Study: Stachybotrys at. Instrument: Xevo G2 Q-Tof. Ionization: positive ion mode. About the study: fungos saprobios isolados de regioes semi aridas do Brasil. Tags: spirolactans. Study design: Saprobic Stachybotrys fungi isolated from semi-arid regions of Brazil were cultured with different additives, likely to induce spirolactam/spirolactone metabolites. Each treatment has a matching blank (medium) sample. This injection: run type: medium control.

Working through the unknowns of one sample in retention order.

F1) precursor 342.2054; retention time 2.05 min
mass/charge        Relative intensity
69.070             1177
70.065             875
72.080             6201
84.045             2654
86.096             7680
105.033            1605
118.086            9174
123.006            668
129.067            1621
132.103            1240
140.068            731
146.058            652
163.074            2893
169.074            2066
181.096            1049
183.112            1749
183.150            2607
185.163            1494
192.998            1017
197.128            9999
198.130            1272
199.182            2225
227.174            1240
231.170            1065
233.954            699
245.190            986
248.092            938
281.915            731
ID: C16H28N3O5+; most likely C16H27N3O5 as [M+H]+. No structure assigned. Estimated probability 0.84.
Possible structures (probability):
  0.09 CCC(C)C(NC(=O)C1CCC(=O)N1)C(=O)NC(C(=O)O)C(C)C as [M+H]+ (in silico)
  0.07 Glu-Ile-Val, CCC(C)C(NC(=O)C(N)CCC(=O)O)C(=O)NC(C(=O)O)C(C)C as [M+H-H2O]+
  0.84 something else
Peak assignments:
  m/z 231.170 C11H23N2O3+
  m/z 227.174 C12H23N2O2+
  m/z 197.128 C10H17N2O2+
  m/z 183.150 C10H19N2O+
  m/z 183.112 C9H15N2O2+
  m/z 181.096 C9H13N2O2+
  m/z 169.074 C8H11NO3+•
  m/z 163.074 C8H9N3O+•
  m/z 118.086 C5H12NO2+
  m/z 105.033 C7H5O+
  m/z 86.096 C5H12N+
  m/z 84.045 C4H6NO+
  m/z 72.080 C4H10N+
  m/z 70.065 C4H8N+
  m/z 69.070 C5H9+

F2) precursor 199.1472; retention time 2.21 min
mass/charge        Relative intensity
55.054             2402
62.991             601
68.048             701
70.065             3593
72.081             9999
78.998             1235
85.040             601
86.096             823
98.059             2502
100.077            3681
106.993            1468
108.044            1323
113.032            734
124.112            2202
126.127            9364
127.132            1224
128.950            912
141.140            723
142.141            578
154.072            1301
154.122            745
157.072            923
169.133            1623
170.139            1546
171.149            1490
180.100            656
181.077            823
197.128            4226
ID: Tentative composition C10H19N2O2+. Estimated probability 0.59.
Possible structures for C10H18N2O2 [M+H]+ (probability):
  0.19 3,6-Diisopropylpiperazine-2,5-dione, CC(C)C1NC(=O)C(C(C)C)NC1=O
  0.81 something else
Peak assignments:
  m/z 171.149 C9H19N2O+ (CO lost)
  m/z 169.133 C9H17N2O+ (CH2O lost)
  m/z 154.122 C9H16NO+ (CH3NO lost)
  m/z 126.127 C8H16N+ (C2H3NO2 lost)
  m/z 124.112 C8H14N+ (C2H5NO2 lost)
  m/z 108.044 C6H6NO+ (C4H13NO lost)
  m/z 98.059 C5H8NO+
  m/z 86.096 C5H12N+
  m/z 85.040 C3H5N2O+
  m/z 72.081 C4H10N+
  m/z 70.065 C4H8N+
  m/z 55.054 C4H7+

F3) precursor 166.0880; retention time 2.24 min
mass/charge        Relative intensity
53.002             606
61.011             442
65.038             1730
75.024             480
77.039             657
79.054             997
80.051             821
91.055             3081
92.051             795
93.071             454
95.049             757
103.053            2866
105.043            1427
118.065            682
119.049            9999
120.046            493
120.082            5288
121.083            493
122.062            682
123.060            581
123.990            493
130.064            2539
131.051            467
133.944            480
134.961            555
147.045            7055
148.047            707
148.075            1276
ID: C9H12NO2+; most likely C9H11NO2 as [M+H]+. No structure assigned. Estimated probability 0.83.
Peak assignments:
  m/z 148.075 C9H10NO+ (H2O lost)
  m/z 130.064 C9H8N+ (2 H2O lost)
  m/z 119.049 C8H7O+ (CH5NO lost)
  m/z 118.065 C8H8N+ (CH4O2 lost)
  m/z 103.053 C8H7+ (CH5NO2 lost)
  m/z 95.049 C6H7O+ (C3H5NO lost)
  m/z 91.055 C7H7+ (C2H5NO2 lost)
  m/z 79.054 C6H7+ (C3H5NO2 lost)
  m/z 77.039 C6H5+ (C3H7NO2 lost)
  m/z 65.038 C5H5+
  m/z 53.002 C3HO+

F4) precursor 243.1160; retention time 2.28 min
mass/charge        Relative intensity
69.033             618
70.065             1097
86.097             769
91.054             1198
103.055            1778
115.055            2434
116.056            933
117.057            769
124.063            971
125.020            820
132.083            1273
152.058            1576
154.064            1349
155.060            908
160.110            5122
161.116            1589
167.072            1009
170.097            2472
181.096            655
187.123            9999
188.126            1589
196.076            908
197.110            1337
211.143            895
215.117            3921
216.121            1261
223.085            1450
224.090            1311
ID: Tentative composition C14H15N2O2+. Estimated probability 0.59.
Peak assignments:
  m/z 215.117 C13H15N2O+ (CO lost)
  m/z 196.076 C13H10NO+ (CH5NO lost)
  m/z 187.123 C12H15N2+ (C2O2 lost)
  m/z 170.097 C12H12N+ (C2H3NO2 lost)
  m/z 167.072 C12H9N+•
  m/z 155.060 C10H7N2+ (C4H8O2 lost)
  m/z 154.064 C11H8N+ (C3H7NO2 lost)
  m/z 152.058 C7H8N2O2+•
  m/z 103.055 C8H7+
  m/z 91.054 C7H7+
  m/z 70.065 C4H8N+
  m/z 69.033 C4H5O+

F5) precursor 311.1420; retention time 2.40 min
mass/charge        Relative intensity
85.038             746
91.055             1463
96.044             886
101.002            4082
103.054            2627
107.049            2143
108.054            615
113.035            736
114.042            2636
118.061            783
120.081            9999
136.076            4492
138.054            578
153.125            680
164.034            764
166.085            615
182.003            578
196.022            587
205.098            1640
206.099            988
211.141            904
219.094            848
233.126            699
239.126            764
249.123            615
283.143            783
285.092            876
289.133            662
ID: C18H19N2O3+; most likely C18H18N2O3 as [M+H]+. No structure assigned. Estimated probability 0.83.
Possible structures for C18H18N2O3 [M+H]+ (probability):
  0.48 cyclo(L-Tyr-Phe), O=C1NC(Cc2ccc(O)cc2)C(=O)NC1Cc1ccccc1
  0.52 something else
Peak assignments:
  m/z 283.143 C17H19N2O2+ (CO lost)
  m/z 205.098 C11H13N2O2+
  m/z 164.034 C8H6NO3+
  m/z 138.054 C7H8NO2+
  m/z 136.076 C8H10NO+
  m/z 120.081 C8H10N+
  m/z 113.035 C4H5N2O2+
  m/z 107.049 C7H7O+
  m/z 103.054 C8H7+
  m/z 96.044 C5H6NO+
  m/z 91.055 C7H7+

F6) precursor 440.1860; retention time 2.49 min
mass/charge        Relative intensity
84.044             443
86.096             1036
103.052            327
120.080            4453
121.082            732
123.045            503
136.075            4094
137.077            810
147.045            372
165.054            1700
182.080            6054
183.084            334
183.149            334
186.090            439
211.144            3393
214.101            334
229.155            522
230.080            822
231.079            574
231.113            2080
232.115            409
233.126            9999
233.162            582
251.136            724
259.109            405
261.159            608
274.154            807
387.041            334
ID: C23H26N3O6+; most likely C23H25N3O6 as [M+H]+. No structure assigned. Estimated probability 0.82.
Peak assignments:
  m/z 274.154 C15H20N3O2+
  m/z 261.159 C15H21N2O2+
  m/z 259.109 C14H15N2O3+
  m/z 231.113 C13H15N2O2+
  m/z 230.080 C13H12NO3+
  m/z 211.144 C11H19N2O2+
  m/z 186.090 C12H12NO+
  m/z 182.080 C9H12NO3+
  m/z 165.054 C9H9O3+
  m/z 136.075 C8H10NO+
  m/z 120.080 C8H10N+
  m/z 86.096 C5H12N+
  m/z 84.044 C4H6NO+

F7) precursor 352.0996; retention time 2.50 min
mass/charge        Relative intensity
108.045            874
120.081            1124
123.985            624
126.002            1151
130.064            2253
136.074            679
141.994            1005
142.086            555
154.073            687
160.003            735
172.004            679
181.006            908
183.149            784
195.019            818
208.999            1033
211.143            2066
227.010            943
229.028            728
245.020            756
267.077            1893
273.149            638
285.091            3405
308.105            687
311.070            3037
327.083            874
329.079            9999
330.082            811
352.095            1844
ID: Fragments with one fitting formula: 130.064 C9H8N+, 120.081 C8H10N+, 108.045 C6H6NO+. Possible markers: 130.064 (indole methylene).

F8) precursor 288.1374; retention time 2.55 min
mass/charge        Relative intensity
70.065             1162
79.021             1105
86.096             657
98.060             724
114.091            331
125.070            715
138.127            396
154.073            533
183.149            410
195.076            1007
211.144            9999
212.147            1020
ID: Fragments with one fitting formula: 86.096 C5H12N+, 70.065 C4H8N+.

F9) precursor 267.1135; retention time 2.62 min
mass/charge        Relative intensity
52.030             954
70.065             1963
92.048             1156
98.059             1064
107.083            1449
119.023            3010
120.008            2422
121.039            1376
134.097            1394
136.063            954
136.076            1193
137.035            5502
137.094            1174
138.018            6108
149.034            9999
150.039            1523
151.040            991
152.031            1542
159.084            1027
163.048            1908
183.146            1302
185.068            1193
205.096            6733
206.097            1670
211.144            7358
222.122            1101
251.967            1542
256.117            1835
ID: Tentative composition C14H16N2NaO2+. This ion alone may not settle the call. Estimated probability 0.73.
Peak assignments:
  m/z 205.096 C11H13N2O2+ (C3H3Na lost)
  m/z 185.068 C9H10N2NaO+ (C5H6O lost)
  m/z 163.048 C6H8N2NaO2+
  m/z 149.034 C7H5N2O2+
  m/z 136.076 C8H10NO+
  m/z 134.097 C9H12N+
  m/z 121.039 C6H5N2O+
  m/z 98.059 C5H8NO+
  m/z 92.048 C6H6N+
  m/z 70.065 C4H8N+

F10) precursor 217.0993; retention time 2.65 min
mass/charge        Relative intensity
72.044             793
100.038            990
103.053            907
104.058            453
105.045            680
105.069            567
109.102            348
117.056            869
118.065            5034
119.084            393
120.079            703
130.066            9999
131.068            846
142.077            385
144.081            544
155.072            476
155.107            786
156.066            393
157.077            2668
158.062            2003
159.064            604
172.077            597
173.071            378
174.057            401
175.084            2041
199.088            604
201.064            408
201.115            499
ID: Tentatively N-Acetyl-beta-oxotryptamine, CC(=O)NCC(=O)c1c[nH]c2ccccc12 (C12H12N2O2, [M+H]+). Estimated probability 0.68.
Possible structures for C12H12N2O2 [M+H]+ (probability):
  0.68 N-Acetyl-beta-oxotryptamine, CC(=O)NCC(=O)c1c[nH]c2ccccc12
  0.04 N-[(1S)-1-(1H-indol-3-yl)-2-oxoethyl]acetamide, CC(=O)NC(C=O)c1c[nH]c2ccccc12
  0.28 something else
Peak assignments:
  m/z 157.077 C10H9N2+ (C2H4O2 lost)
  m/z 144.081 C10H10N+ (C2H3NO2 lost)
  m/z 130.066 C9H8N+ (C3H5NO2 lost)
  m/z 118.065 C8H8N+ (C4H5NO2 lost)
  m/z 105.069 C8H9+
  m/z 105.045 C6H5N2+
  m/z 103.053 C8H7+
  m/z 100.038 C4H6NO2+
  m/z 72.044 C3H6NO+

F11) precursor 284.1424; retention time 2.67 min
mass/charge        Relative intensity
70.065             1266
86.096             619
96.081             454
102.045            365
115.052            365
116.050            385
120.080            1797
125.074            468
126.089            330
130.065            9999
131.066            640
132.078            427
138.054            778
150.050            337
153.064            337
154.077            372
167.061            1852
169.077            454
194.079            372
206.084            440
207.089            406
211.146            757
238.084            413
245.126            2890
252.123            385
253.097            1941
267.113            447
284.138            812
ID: Likely cyclo(L-Trp-L-Pro), O=C1NC(Cc2c[nH]c3ccccc23)C(=O)N2CCCC12 or a close isomer (C16H17N3O2, [M+H]+). Estimated probability 0.78.
Possible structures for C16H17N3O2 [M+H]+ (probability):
  0.78 cyclo(L-Trp-L-Pro), O=C1NC(Cc2c[nH]c3ccccc23)C(=O)N2CCCC12
  0.06 CC=C1NC(=O)C(Cc2c[nH]c3ccccc23)N(C)C1=O
  0.06 CC=C1C(=O)NC(Cc2c[nH]c3ccccc23)C(=O)N1C
  0.10 something else
Peak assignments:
  m/z 284.138 precursor
  m/z 267.113 C16H15N2O2+ (NH3 lost)
  m/z 253.097 C15H13N2O2+ (CH5N lost)
  m/z 245.126 C14H17N2O2+ (C2HN lost)
  m/z 238.084 C15H12NO2+ (CH6N2 lost)
  m/z 169.077 C11H9N2+
  m/z 138.054 C7H8NO2+
  m/z 130.065 C9H8N+
  m/z 120.080 C8H10N+
  m/z 96.081 C6H10N+
  m/z 86.096 C5H12N+
  m/z 70.065 C4H8N+

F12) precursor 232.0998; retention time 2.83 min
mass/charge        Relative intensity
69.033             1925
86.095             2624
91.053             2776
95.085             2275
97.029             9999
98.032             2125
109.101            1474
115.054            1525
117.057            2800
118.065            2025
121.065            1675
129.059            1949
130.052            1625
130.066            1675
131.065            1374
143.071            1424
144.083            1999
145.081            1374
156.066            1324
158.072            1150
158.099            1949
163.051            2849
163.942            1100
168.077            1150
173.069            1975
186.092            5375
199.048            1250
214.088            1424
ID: Tentative composition C13H14NO3+.

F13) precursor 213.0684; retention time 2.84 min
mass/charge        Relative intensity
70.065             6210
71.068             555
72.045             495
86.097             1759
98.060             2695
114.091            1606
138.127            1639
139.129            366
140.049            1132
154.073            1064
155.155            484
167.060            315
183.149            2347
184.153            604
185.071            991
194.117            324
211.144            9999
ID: Fragments with one fitting formula: 86.097 C5H12N+, 70.065 C4H8N+. Possible markers: 86.097 (leucine or isoleucine immonium), 70.065 (proline immonium).

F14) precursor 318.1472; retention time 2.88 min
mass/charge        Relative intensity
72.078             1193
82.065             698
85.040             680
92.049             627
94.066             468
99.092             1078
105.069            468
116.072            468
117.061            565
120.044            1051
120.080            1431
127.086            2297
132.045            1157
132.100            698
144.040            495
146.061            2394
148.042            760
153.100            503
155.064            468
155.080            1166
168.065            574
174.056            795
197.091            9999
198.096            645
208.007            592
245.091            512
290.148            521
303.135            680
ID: Ranked ion formulas (unconfirmed): C16H20N3O4+ (score 0.83, explains 76%). Top candidate: [M+H]+ of C16H19N3O4. Assuming C16H20N3O4+: peaks explained: 290.148 C15H20N3O3+, 245.091 C13H13N2O3+, 197.091 C9H13N2O3+, 174.056 C10H8NO2+, 168.065 C8H10NO3+, 155.080 C7H11N2O2+, 146.061 C9H8NO+, 144.040 C4H6N3O3+, 132.045 C8H6NO+, 127.086 C6H11N2O+, 120.080 C8H10N+, 120.044 C7H6NO+, 105.069 C8H9+, 99.092 C5H11N2+, 94.066 C6H8N+, 92.049 C6H6N+, 85.040 C3H5N2O+, 82.065 C5H8N+.

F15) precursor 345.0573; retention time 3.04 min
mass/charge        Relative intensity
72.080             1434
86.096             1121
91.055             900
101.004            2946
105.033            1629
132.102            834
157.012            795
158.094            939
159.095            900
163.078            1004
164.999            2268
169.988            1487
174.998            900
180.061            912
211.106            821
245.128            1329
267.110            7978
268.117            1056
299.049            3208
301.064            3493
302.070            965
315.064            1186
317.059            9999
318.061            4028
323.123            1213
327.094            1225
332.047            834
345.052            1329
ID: Losses from the precursor: CO to 317.059, CO2 to 301.064, CH2O2 to 299.049. Fragments with one fitting formula: 91.055 C7H7+, 86.096 C5H12N+, 72.080 C4H10N+.

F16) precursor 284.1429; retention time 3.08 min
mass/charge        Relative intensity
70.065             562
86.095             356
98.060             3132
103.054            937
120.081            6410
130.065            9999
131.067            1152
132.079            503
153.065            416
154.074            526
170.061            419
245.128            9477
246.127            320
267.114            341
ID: Likely cyclo(L-Trp-L-Pro), O=C1NC(Cc2c[nH]c3ccccc23)C(=O)N2CCCC12 or a close isomer (C16H17N3O2, [M+H]+). Likely class: Carboxylic acids and derivatives. Estimated probability 0.79.
Possible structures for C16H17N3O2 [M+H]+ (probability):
  0.79 cyclo(L-Trp-L-Pro), O=C1NC(Cc2c[nH]c3ccccc23)C(=O)N2CCCC12
  0.04 CC=C1C(=O)NC(Cc2c[nH]c3ccccc23)C(=O)N1C
  0.17 something else
Peak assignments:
  m/z 245.128 C14H17N2O2+ (C2HN lost)
  m/z 170.061 C11H8NO+
  m/z 153.065 C7H9N2O2+
  m/z 132.079 C9H10N+
  m/z 130.065 C9H8N+
  m/z 120.081 C8H10N+
  m/z 103.054 C8H7+
  m/z 98.060 C5H8NO+
  m/z 70.065 C4H8N+

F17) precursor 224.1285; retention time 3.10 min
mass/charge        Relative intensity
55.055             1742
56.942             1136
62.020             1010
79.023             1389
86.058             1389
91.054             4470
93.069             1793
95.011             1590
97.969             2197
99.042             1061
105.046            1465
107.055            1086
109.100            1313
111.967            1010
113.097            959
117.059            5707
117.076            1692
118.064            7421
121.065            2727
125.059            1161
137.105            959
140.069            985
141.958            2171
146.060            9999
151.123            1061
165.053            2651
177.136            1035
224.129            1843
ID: Tentative composition C12H18NO3+. A better scan would help confirm this. Estimated probability 0.76.
Peak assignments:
  m/z 224.129 precursor
  m/z 165.053 C9H9O3+ (C3H9N lost)
  m/z 146.060 C9H8NO+ (C3H10O2 lost)
  m/z 125.059 C7H9O2+ (C5H9NO lost)
  m/z 121.065 C8H9O+
  m/z 118.064 C8H8N+
  m/z 93.069 C7H9+
  m/z 91.054 C7H7+
  m/z 55.055 C4H7+

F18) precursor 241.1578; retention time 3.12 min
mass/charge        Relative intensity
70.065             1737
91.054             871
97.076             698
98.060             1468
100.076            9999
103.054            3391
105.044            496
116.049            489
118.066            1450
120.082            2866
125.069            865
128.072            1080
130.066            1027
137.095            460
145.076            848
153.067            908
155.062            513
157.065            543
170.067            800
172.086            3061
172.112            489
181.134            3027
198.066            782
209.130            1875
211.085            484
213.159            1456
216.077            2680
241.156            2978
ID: Tentative composition C12H21N2O3+. A better scan would help confirm this. Estimated probability 0.87.
Peak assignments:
  m/z 241.156 precursor
  m/z 213.159 C11H21N2O2+ (CO lost)
  m/z 181.134 C10H17N2O+ (C2H4O2 lost)
  m/z 145.076 C9H9N2+ (C3H12O3 lost)
  m/z 137.095 C9H13O+
  m/z 130.066 C9H8N+
  m/z 118.066 C8H8N+
  m/z 116.049 C8H6N+
  m/z 105.044 C6H5N2+
  m/z 103.054 C8H7+
  m/z 100.076 C5H10NO+
  m/z 98.060 C5H8NO+
  m/z 97.076 C5H9N2+
  m/z 91.054 C7H7+
  m/z 70.065 C4H8N+

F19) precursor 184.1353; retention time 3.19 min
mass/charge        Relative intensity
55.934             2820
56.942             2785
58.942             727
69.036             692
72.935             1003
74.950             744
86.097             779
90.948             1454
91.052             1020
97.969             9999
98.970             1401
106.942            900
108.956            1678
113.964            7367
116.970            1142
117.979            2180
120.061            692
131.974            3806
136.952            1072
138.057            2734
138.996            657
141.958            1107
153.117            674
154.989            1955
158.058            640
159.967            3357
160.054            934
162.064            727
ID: Tentative composition C10H18NO2+. Some main peaks are unassigned, so the spectrum may be mixed.
